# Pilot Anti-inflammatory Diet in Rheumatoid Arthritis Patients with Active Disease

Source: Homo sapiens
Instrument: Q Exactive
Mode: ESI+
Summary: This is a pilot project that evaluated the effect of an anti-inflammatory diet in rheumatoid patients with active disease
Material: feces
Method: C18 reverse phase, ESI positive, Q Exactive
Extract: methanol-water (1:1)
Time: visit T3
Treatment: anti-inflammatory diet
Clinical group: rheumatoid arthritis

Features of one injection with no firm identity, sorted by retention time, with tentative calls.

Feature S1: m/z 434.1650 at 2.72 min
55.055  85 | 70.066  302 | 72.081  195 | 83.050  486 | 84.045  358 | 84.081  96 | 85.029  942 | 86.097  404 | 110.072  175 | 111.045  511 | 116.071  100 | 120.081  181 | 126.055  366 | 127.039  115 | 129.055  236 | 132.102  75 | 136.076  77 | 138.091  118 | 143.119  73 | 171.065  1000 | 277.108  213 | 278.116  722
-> Ion formula probably C18H28NO11+.

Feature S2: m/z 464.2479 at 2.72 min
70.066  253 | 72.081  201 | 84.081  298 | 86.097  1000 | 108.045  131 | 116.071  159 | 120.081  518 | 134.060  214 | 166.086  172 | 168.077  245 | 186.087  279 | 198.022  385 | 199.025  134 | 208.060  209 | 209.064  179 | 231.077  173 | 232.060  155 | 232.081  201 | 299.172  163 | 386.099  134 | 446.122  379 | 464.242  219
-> Fragments with one fitting formula: 168.077 C7H10N3O2+, 120.081 C8H10N+, 86.097 C5H12N+, 84.081 C5H10N+, 70.066 C4H8N+. No confident formula. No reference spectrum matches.

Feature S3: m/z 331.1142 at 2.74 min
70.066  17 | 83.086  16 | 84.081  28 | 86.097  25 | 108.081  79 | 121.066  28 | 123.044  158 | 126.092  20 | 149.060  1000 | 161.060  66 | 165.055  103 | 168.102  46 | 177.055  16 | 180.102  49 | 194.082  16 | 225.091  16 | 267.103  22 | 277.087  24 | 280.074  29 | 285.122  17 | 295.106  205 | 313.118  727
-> Fragments with one fitting formula: 123.044 C7H7O2+, 108.081 C7H10N+. No confident formula. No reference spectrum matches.

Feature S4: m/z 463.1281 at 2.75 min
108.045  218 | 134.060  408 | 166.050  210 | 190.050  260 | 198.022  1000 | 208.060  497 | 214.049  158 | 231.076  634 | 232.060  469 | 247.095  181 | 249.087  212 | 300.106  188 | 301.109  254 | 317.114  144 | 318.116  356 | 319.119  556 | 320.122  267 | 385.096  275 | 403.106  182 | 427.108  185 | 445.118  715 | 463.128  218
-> Mass differences fit H2O to 445.118, 2 H2O to 427.108. Fragments: 445.118 C20H21N4O6S+, 208.060 C10H10NO4+, 198.022 C8H8NO3S+. Ion C20H23N4O7S+, likely [M+H]+ of C20H22N4O7S; structure open.

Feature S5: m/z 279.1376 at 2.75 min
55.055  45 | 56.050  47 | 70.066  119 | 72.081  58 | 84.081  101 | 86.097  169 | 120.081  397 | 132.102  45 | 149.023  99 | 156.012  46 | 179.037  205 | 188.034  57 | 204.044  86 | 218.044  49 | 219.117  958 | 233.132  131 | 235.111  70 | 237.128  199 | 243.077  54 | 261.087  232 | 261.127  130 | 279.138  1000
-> Mass differences fit H2O to 261.127, C2H2O to 237.128, CH2O2 to 233.132, C2H4O2 to 219.117. Ion formula probably C11H23N2O4S+. This spectrum alone may not be enough to confirm it.

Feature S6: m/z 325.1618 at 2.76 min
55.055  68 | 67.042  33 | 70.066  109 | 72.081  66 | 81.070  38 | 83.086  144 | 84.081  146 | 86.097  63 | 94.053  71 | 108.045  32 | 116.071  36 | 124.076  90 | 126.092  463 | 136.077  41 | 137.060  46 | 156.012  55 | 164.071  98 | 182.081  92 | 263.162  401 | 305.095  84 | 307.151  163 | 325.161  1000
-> Fragments with one fitting formula: 126.092 C7H12NO+, 124.076 C7H10NO+, 84.081 C5H10N+, 83.086 C6H11+, 70.066 C4H8N+. No confident formula. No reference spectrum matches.

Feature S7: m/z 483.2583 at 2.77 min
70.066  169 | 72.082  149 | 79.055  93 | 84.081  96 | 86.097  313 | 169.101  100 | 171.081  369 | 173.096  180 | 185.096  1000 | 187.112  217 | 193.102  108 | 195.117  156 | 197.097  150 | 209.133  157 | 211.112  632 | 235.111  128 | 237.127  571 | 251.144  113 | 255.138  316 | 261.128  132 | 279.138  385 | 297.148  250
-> Fragments with one fitting formula: 169.101 C13H13+, 86.097 C5H12N+, 84.081 C5H10N+, 79.055 C6H7+, 70.066 C4H8N+. No confident formula. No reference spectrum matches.

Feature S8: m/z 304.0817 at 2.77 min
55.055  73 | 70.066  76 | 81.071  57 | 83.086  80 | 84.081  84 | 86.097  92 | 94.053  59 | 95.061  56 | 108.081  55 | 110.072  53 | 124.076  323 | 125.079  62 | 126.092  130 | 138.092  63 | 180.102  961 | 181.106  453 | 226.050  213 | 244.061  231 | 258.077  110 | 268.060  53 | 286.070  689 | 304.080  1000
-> Mass differences fit CH2O2 to 258.077, C2H4O2 to 244.061. Fragments with one fitting formula: 126.092 C7H12NO+, 124.076 C7H10NO+, 86.097 C5H12N+, 84.081 C5H10N+, 83.086 C6H11+. No confident formula. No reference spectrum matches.

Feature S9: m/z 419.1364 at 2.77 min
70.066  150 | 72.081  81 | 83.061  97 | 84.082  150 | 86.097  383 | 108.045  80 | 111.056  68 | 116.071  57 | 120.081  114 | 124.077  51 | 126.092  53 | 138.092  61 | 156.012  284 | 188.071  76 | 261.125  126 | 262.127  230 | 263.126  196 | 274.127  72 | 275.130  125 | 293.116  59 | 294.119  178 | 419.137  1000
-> Fragments with one fitting formula: 120.081 C8H10N+, 108.045 C6H6NO+, 86.097 C5H12N+, 83.061 C4H7N2+, 72.081 C4H10N+. No confident formula. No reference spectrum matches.

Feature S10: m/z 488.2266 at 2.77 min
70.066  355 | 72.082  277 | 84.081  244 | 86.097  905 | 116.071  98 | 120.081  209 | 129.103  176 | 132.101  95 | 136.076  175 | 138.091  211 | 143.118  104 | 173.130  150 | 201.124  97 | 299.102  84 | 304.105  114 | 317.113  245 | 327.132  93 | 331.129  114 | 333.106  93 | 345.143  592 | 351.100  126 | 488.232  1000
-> Fragments with one fitting formula: 138.091 C8H12NO+, 129.103 C6H13N2O+, 120.081 C8H10N+, 86.097 C5H12N+, 84.081 C5H10N+. No confident formula. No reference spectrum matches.

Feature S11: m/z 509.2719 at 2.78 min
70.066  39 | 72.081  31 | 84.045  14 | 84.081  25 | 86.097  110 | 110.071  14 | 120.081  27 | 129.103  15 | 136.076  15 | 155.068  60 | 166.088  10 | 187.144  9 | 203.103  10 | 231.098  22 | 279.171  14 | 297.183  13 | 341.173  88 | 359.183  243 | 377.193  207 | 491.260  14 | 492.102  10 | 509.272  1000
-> Fragments with one fitting formula: 136.076 C8H10NO+, 120.081 C8H10N+, 86.097 C5H12N+, 84.081 C5H10N+, 72.081 C4H10N+. Formula candidates: C23H37N6O7+ (score 0.29, explains 89%). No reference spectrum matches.

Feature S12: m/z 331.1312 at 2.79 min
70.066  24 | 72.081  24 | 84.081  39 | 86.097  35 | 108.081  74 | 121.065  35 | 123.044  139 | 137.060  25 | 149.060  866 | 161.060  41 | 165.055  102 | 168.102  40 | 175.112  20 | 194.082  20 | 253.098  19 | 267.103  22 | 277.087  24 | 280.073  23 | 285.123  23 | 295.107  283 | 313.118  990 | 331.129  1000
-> Ion formula probably C17H19N2O5+.

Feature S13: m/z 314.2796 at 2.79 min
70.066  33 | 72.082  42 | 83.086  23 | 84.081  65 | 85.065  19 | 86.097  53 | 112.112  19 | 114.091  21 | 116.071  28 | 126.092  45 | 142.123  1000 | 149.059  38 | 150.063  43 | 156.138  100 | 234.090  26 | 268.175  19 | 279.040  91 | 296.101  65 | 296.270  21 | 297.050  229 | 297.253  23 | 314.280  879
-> Fragments with one fitting formula: 142.123 C8H16NO+, 86.097 C5H12N+, 84.081 C5H10N+. Formula candidates: C17H36N3O2+ (score 0.86, explains 66%). Top candidate: [M+H]+ of C17H35N3O2. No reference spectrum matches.

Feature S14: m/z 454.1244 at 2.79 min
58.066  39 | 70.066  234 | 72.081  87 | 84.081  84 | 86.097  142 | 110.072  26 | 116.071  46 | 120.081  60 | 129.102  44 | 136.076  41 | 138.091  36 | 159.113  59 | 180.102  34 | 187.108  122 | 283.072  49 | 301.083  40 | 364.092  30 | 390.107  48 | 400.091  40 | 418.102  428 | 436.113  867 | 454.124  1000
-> Mass differences fit H2O to 436.113. Fragments with one fitting formula: 120.081 C8H10N+, 86.097 C5H12N+, 84.081 C5H10N+, 72.081 C4H10N+, 70.066 C4H8N+. No confident formula. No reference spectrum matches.

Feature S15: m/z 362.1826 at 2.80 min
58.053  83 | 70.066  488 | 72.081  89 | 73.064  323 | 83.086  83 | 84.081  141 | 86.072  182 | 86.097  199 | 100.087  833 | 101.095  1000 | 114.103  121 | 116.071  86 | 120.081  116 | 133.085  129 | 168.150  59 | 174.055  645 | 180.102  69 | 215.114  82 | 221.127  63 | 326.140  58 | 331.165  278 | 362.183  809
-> Fragments with one fitting formula: 100.087 C4H10N3+, 86.097 C5H12N+, 86.072 C3H8N3+, 84.081 C5H10N+, 70.066 C4H8N+. Formula candidates: C17H24N5O4+ (score 0.37, explains 97%). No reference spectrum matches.

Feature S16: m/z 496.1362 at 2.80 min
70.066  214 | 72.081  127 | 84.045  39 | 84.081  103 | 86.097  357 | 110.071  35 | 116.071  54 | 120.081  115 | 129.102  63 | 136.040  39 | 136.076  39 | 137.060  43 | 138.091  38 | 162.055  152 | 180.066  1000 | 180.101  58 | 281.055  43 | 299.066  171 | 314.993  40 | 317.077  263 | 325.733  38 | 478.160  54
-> Fragments with one fitting formula: 120.081 C8H10N+, 86.097 C5H12N+, 84.081 C5H10N+, 72.081 C4H10N+, 70.066 C4H8N+. No confident formula. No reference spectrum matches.

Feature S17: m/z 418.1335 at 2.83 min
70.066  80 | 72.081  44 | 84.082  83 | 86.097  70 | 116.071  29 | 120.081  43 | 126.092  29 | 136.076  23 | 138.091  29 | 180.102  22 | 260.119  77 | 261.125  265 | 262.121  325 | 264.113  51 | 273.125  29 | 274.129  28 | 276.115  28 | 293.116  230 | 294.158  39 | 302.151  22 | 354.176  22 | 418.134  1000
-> Fragments with one fitting formula: 138.091 C8H12NO+, 120.081 C8H10N+, 116.071 C5H10NO2+, 86.097 C5H12N+, 72.081 C4H10N+. No confident formula. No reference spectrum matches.

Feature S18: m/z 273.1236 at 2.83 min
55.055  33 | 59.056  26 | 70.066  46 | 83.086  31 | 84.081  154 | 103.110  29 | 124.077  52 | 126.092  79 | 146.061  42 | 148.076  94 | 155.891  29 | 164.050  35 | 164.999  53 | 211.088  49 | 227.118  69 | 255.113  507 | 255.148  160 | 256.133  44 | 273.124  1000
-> Mass differences fit H2O to 255.113, CH2O2 to 227.118. Peaks explained: 255.113 C15H15N2O2+, 148.076 C9H10NO+, 126.092 C7H12NO+, 84.081 C5H10N+. Ion formula probably C15H17N2O3+.

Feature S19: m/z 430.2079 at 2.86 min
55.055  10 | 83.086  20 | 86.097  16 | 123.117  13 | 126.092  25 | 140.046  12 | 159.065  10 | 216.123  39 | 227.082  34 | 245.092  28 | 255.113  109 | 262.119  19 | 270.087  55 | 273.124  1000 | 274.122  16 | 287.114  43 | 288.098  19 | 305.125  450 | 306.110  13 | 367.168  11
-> Main product ions: 305.125 C14H17N4O4+, 273.124 C15H17N2O3+, 255.113 C15H15N2O2+. Ion formula probably C21H28N5O5+.

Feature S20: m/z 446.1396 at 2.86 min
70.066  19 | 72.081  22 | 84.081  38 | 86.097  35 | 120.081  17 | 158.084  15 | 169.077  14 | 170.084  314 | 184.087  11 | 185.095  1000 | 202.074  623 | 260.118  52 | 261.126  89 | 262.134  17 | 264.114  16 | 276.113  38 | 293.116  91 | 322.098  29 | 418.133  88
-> Formula candidates: C23H26Cl2N3O2+ (score 0.27, explains 97%). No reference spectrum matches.

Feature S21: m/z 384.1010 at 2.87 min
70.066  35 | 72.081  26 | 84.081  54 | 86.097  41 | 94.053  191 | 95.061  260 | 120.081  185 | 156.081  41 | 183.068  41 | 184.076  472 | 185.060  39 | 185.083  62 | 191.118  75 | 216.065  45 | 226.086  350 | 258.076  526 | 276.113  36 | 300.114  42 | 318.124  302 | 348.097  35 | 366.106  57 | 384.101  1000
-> Formula candidates: C19H18N3O4S+ (score 0.80, explains 96%). Top candidate: [M+H]+ of C19H17N3O4S. Under C19H18N3O4S+: fragments: 318.124 C19H16N3O2+, 258.076 C14H12NO4+, 216.065 C12H10NO3+, 120.081 C8H10N+, 95.061 C5H7N2+, 84.081 C5H10N+. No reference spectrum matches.

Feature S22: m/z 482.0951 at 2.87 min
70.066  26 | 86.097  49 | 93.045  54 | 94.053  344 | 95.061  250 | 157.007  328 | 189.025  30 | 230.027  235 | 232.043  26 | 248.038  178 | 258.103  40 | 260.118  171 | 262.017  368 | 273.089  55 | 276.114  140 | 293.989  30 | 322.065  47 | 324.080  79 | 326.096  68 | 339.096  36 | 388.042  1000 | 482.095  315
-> Fragments: 388.042 C17H14N3O4S2+, 262.017 C12H8NO4S+, 157.007 C5H5N2O2S+. [M+H]+ of C22H19N5O4S2; a weak lead is O=S(=O)(Nc1ccccn1)c1ccc(Nc2ccc(S(=O)(=O)Nc3ccccn3)cc2)cc1 or something close to it. Likely class: Benzene and substituted derivatives.
Chance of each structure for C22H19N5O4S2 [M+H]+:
0.40 O=S(=O)(Nc1ccccn1)c1ccc(Nc2ccc(S(=O)(=O)Nc3ccccn3)cc2)cc1
0.60 other
